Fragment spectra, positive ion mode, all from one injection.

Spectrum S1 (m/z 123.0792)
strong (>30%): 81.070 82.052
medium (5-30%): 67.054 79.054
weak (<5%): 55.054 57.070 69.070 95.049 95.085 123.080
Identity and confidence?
Neutral losses: C2H2O to 81.070. Fragments with one fitting formula: 81.070 C6H9+, 79.054 C6H7+, 67.054 C5H7+. RT = 1.0 min

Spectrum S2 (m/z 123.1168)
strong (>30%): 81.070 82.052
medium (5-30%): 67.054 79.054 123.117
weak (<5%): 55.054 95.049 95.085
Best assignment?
Neutral losses: C3H6 to 81.070, C4H8 to 67.054. Fragments: 81.070 C6H9+, 79.054 C6H7+, 67.054 C5H7+. The ion is C9H15+. Some main peaks are unassigned, so the spectrum may be mixed. RT = 1.0 min

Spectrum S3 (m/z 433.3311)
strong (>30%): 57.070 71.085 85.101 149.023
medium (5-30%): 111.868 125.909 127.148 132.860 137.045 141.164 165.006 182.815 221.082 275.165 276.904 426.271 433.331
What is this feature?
Main product ions: 149.023 C8H5O3+, 141.164 C10H21+, 127.148 C9H19+, 85.101 C6H13+, 71.085 C5H11+, 57.070 C4H9+. Likely formula C27H44O4 ([M+H]+, ion C27H45O4+). Class: Benzene and substituted derivatives. RT = 1.0 min.
Candidates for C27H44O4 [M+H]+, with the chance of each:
  CC(C)CCCCCCCOC(=O)c1ccccc1C(=O)OCCCCCCC(C)C 0.14
  2-O-decyl 1-O-nonyl benzene-1,2-dicarboxylate, CCCCCCCCCCOC(=O)c1ccccc1C(=O)OCCCCCCCCC 0.09
  not listed 0.77

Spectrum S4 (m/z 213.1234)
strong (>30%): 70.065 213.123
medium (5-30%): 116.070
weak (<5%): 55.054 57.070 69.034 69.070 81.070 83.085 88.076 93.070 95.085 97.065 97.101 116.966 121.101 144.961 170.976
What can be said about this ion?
Main product ions: 116.070 C5H10NO2+, 70.065 C4H8N+. [M+H]+ of C10H16N2O3; a weak lead is Pro-Pro, O=C(O)C1CCCN1C(=O)C1CCCN1 or something close to it. RT = 1.1 min.
Candidates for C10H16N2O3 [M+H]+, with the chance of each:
  Pro-Pro, O=C(O)C1CCCN1C(=O)C1CCCN1 0.57
  not listed 0.43

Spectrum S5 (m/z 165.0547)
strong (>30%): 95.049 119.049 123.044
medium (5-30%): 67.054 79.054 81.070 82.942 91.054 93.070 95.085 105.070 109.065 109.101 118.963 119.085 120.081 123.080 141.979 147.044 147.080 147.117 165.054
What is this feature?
Neutral losses: H2O to 147.044, C2H2O to 123.044, CH2O2 to 119.049, C2H2O3 to 91.054. Ranked ion formulas (unconfirmed): C9H9O3+ (score 0.84, explains 61%). Assuming C9H9O3+: main product ions: 147.044 C9H7O2+, 123.044 C7H7O2+, 119.049 C8H7O+, 95.049 C6H7O+, 91.054 C7H7+, 81.070 C6H9+. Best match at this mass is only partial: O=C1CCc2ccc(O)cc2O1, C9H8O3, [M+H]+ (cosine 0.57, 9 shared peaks). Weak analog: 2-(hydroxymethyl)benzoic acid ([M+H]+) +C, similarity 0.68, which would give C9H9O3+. RT = 1.1 min

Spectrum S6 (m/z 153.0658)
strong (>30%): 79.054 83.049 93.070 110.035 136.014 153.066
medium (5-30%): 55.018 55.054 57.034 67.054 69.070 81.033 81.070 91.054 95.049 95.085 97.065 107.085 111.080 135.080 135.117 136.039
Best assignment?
Neutral losses: NH3 to 136.039. Peaks explained: 97.065 C6H9O+, 83.049 C5H7O+, 79.054 C6H7+, 69.070 C5H9+, 67.054 C5H7+, 55.054 C4H7+. Likely formula C7H8N2O2 ([M+H]+, ion C7H9N2O2+). RT = 1.1 min

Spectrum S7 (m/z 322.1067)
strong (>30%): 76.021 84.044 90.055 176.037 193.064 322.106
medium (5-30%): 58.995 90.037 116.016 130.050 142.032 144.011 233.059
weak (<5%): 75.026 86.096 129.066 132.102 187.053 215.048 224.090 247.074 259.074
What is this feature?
Neutral losses: C5H7NO3 to 193.064. Peaks explained: 193.064 C6H13N2O3S+, 176.037 C6H10NO3S+, 116.016 C4H6NOS+, 90.055 C3H8NO2+, 84.044 C4H6NO+, 76.021 C2H6NS+. [M+H]+ of C11H19N3O6S; a weak lead is COC(=O)CNC(=O)C(CS)NC(=O)CCC(N)C(=O)O or something close to it. RT = 1.1 min.
Candidates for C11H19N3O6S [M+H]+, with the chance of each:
  COC(=O)CNC(=O)C(CS)NC(=O)CCC(N)C(=O)O 0.63
  not listed 0.37

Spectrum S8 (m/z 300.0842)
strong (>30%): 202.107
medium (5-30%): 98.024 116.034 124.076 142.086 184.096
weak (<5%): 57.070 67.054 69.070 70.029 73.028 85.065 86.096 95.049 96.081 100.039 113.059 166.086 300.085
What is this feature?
Neutral losses: H3PO4 to 202.107. Fragments: 202.107 C9H16NO4+, 142.086 C7H12NO2+, 124.076 C7H10NO+, 98.024 C4H4NO2+. Likely Phosphopantothenic acid, CC(C)(COP(=O)(O)O)C(O)C(=O)NCCC(=O)O (C9H18NO8P, [M+H]+). Class: Carboxylic acids and derivatives. RT = 1.1 min.
Candidates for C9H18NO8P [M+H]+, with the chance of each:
  Phosphopantothenic acid, CC(C)(COP(=O)(O)O)C(O)C(=O)NCCC(=O)O 0.82
  not listed 0.18

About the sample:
Organism: Mus musculus
MS platform: Q Exactive
Dataset: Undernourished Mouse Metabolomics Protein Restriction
